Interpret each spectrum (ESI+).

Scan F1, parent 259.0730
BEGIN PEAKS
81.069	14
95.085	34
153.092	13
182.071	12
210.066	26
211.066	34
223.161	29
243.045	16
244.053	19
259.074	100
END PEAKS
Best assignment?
Best ion formula, uncertain: C13H12N3OS+. What was isolated is the M+1 isotope of that ion. It comes off at 1347 s.

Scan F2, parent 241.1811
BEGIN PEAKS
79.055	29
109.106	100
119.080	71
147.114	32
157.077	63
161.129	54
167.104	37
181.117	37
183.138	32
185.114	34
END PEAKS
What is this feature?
Best ion formula, uncertain: C14H25O3+. This scan alone may not settle the call. Some main peaks are unassigned, so the spectrum may be mixed. It comes off at 1348 s.

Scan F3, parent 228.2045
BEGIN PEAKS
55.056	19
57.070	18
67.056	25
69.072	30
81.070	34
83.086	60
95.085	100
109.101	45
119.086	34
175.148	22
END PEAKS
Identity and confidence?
No formula scored well. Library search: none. It comes off at 1350 s.

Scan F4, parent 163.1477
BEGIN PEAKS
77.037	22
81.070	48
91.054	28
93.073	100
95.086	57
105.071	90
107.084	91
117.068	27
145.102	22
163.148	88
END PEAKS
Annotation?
Neutral losses: C4H8 to 107.084, C5H8 to 95.086. Composition C12H19+; not identified further. It comes off at 1355 s.

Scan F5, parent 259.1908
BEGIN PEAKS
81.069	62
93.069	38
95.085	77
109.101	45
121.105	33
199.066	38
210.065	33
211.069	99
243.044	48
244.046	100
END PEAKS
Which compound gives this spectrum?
Composition C14H27O4+; not identified further. This scan alone may not settle the call. It comes off at 1356 s.

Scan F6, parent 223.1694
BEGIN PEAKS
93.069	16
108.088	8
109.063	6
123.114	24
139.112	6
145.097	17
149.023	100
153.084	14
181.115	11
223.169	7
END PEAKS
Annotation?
Best ion formula, uncertain: C14H23O2+. This ion alone may not settle the call. Some main peaks are unassigned, so the spectrum may be mixed. It comes off at 1359 s.

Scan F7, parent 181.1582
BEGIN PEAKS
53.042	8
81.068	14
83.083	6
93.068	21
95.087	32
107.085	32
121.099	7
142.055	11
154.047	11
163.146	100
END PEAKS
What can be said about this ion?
Neutral losses: H2O to 163.146. Best ion formula, uncertain: C12H21O+. This ion alone may not settle the call. It comes off at 1359 s.

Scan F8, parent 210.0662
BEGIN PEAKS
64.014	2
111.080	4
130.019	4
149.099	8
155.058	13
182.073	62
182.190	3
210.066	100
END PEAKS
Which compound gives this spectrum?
Best ion formula, uncertain: C12H8N3O+. This scan alone may not settle the call. It comes off at 1359 s.

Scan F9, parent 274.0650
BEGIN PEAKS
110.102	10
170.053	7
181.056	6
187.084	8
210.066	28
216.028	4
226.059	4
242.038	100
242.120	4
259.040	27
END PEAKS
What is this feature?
Neutral losses: CH4O to 242.038. Ranked ion formulas (unconfirmed): C13H12N3O2S+ (67% of fragment height). Top candidate: [M+H]+ of C13H11N3O2S. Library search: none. It comes off at 1364 s.

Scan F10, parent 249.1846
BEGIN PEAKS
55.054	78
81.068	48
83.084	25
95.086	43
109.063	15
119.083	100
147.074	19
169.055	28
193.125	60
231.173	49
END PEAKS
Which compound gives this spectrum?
Neutral losses: H2O to 231.173. Best ion formula, uncertain: C16H25O2+. It comes off at 1371 s.
Ranked candidates: Aspermytin A, CC1CCC2C(C=CC(C)(O)C2(C)C(=O)CCO)C1 as [M+H-H2O]+, p=4%; Cyperenoic acid, CC1CCC2(C)CC3=C(C(=O)O)CCC31C2(C)C as [M+H]+, p=4%; CC1(C)CCCC23CC24CC(=O)OC4(C)CCC13 as [M+H]+, p=4%; other, p=88%

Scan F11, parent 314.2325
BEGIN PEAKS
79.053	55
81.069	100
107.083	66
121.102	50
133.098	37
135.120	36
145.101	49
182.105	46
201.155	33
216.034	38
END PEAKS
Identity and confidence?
Best ion formula, uncertain: C17H32NO4+. Some main peaks are unassigned, so the spectrum may be mixed. It comes off at 1371 s.

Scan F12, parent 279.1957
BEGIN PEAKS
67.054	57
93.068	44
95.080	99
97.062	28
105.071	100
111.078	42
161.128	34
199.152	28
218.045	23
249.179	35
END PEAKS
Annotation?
Best ion formula, uncertain: C17H27O3+. Some main peaks are unassigned, so the spectrum may be mixed. It comes off at 1374 s.

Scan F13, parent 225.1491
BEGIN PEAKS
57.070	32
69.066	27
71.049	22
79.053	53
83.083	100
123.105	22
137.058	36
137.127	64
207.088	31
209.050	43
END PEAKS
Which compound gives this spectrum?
Composition C13H21O3+; not identified further. This scan alone may not settle the call. It comes off at 1377 s.

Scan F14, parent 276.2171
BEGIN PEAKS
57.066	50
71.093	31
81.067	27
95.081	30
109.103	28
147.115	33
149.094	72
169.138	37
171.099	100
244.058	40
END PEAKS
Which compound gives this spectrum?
Best ion formula, uncertain: C14H30NO4+. This ion alone may not settle the call. Some main peaks are unassigned, so the spectrum may be mixed. It comes off at 1381 s.

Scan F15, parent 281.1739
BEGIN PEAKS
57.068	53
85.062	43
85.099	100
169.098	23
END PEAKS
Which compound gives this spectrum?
Best ion formula, uncertain: C14H26NaO4+. This ion alone may not settle the call. It comes off at 1383 s.

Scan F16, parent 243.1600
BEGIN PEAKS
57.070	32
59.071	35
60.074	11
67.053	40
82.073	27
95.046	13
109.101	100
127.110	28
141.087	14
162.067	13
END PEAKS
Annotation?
Best ion formula, uncertain: C13H23O4+. It comes off at 1384 s.

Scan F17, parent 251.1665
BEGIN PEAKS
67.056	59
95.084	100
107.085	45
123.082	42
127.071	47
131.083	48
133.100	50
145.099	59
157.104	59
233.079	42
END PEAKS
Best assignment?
Best ion formula, uncertain: C15H23O3+. It comes off at 1385 s.
Ranked candidates for C15H22O3 [M+H]+: CC1C(=O)OC2C1CCC1(C)CCC(=O)C(C)C21, p=10%; CC1CC2OC(=O)C3(C)CCCC(C)(C23)C12CO2, p=3%; other, p=87%

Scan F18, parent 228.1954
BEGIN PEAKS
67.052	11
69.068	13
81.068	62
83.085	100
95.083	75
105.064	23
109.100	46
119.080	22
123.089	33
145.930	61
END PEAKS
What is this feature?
Composition C13H26NO2+; not identified further. This scan alone may not settle the call. It comes off at 1386 s.

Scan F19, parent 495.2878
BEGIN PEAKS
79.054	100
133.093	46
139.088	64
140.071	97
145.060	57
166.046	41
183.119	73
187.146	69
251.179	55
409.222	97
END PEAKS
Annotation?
Fragments with one fitting formula: 139.088 C7H11N2O+. Ranked ion formulas (unconfirmed): C26H43N2O5S+ (96% of fragment height). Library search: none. It comes off at 1390 s.

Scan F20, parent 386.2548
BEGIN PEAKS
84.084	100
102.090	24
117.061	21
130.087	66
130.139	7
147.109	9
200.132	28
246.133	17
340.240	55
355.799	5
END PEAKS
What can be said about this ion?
Best ion formula, uncertain: C20H36NO6+. Some main peaks are unassigned, so the spectrum may be mixed. It comes off at 1390 s.

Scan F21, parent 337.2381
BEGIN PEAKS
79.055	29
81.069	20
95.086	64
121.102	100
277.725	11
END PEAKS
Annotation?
Ion C20H33O4+, likely [M+H]+ of C20H32O4; structure open. It comes off at 1393 s.

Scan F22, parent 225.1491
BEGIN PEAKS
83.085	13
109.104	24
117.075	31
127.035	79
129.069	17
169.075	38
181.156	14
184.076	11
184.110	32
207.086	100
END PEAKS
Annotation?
Composition C13H21O3+; not identified further. This ion alone may not settle the call. Some main peaks are unassigned, so the spectrum may be mixed. It comes off at 1413 s.

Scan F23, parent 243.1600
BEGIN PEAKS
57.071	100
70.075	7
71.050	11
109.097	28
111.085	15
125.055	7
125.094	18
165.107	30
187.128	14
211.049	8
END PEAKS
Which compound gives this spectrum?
Best ion formula, uncertain: C13H23O4+. This scan alone may not settle the call. It comes off at 1421 s.

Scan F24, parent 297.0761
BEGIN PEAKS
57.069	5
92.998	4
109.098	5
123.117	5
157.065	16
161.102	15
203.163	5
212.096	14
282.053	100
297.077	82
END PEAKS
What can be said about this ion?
Best ion formula, uncertain: C17H13O5+. It comes off at 1422 s.

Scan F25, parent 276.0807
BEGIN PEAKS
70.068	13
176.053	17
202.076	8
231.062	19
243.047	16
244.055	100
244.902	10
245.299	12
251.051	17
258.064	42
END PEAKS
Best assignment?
Neutral losses: CH4O to 244.055. [M+H]+ of C13H13N3O2S; a weak lead is Collismycin A, COc1cc(-c2ccccn2)nc(C=NO)c1SC or something close to it. This scan alone may not settle the call. It comes off at 1438 s.
Ranked candidates for C13H13N3O2S [M+H]+: Collismycin A, COc1cc(-c2ccccn2)nc(C=NO)c1SC, p=34%; other, p=66%

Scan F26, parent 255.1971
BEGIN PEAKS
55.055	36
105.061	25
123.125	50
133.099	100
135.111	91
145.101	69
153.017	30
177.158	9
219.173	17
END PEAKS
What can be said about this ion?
Fragments with one fitting formula: 55.055 C4H7+. No formula scored well. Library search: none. It comes off at 1442 s.

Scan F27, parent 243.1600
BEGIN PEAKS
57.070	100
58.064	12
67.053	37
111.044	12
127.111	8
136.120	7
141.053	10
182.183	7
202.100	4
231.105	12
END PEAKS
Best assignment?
Composition C13H23O4+; not identified further. This scan alone may not settle the call. It comes off at 1446 s.
Ranked candidates for C13H22O4 [M+H]+: CCCCCCCC(=O)OCC1COC(=O)C1 (in silico), p=9%; other, p=91%

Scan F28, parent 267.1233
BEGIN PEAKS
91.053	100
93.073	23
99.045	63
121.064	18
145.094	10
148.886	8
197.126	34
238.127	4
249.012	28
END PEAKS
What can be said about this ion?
Neutral losses: C6H10O4 to 121.064. Best ion formula, uncertain: C14H19O5+. It comes off at 1447 s.

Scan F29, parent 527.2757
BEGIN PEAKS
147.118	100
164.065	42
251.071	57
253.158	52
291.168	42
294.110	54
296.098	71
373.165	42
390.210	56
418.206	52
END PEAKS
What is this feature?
Ranked ion formulas (unconfirmed): C26H43N2O7S+ (96% of fragment height). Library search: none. It comes off at 1448 s.

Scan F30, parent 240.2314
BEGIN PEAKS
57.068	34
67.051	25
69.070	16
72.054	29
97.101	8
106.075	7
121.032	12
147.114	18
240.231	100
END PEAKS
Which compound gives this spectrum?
Composition C15H30NO+; not identified further. This ion alone may not settle the call. It comes off at 1453 s.

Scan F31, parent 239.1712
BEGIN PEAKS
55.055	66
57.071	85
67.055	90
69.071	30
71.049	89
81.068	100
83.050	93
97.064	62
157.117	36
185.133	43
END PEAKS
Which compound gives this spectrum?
Fragments with one fitting formula: 69.071 C5H9+, 57.071 C4H9+, 55.055 C4H7+. No formula scored well. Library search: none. It comes off at 1459 s.

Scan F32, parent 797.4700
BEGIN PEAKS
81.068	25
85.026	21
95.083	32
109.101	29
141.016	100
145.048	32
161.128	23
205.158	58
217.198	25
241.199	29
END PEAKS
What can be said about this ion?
Best ion formula, uncertain: C42H69O14+. This scan alone may not settle the call. Some main peaks are unassigned, so the spectrum may be mixed. It comes off at 1463 s.

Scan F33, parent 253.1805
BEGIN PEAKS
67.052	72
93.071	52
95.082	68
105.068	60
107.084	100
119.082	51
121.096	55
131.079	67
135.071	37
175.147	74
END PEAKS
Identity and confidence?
Composition C15H25O3+; not identified further. Some main peaks are unassigned, so the spectrum may be mixed. It comes off at 1468 s.

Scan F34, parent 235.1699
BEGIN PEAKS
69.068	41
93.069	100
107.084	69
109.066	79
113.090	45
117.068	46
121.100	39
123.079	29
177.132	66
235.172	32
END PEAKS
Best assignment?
Best ion formula, uncertain: C15H23O2+. It comes off at 1469 s.
Ranked candidates for C15H22O2 [M+H]+: Curcumenone, CC(=O)CCC1C2CC(=C(C)C)C(=O)CC12C, p=17%; CC(=O)CCC(=CC1=C(C)CCC1=O)C(C)C, p=4%; Mitibetaimol A, CC1=CC(O)C(C)(C)C=CC(=O)C(C)=CCC1, p=4%; other, p=75%

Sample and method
Sample origin: Nocardia sp.
MS platform: 6530A Q-TOF LC/MS
Strain: CC227C
Latitude and longitude as deposited: 26.59 N, 102.03 W
Dataset: Mexican Actinobacterial Isolates
Keywords: Streptomyces, Nocardia, Natural products
